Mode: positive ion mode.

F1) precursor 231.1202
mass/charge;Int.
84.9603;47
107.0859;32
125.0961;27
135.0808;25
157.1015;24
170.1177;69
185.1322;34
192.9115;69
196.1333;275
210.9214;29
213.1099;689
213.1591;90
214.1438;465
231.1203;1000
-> Ion formula probably C9H20NaO5+. tR 3.0 min.

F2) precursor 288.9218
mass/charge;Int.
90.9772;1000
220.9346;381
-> Reads as inorganic or metal-containing ion. A better scan would help confirm this. (p = 0.78). tR 3.2 min.

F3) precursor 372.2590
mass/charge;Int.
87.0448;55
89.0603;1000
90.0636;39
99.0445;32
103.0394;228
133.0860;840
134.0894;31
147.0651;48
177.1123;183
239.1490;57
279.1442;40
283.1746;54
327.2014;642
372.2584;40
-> Likely formula C16H34O8 ([M+NH4]+, ion C16H38NO8+). Likely class: Organooxygen compounds. (p = 0.86). tR 3.3 min.
Structure candidates for C16H34O8 [M+NH4]+, most likely first: 30% CCOCCOCCOCCOCCOCCOCCOCCO; 5% CCC(O)COCCOCCOCCOCCOCCOCCO; 65% not listed
Peak assignments: 372.2584 = precursor; 327.2014 = C14H31O8+ loss of C2H7N; 239.1490 = C10H23O6+; 177.1123 = C8H17O4+; 147.0651 = C6H11O4+; 133.0860 = C6H13O3+; 103.0394 = C4H7O3+; 89.0603 = C4H9O2+; 87.0448 = C4H7O2+

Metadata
MS platform: Q Exactive
This injection: run type: blank
Project: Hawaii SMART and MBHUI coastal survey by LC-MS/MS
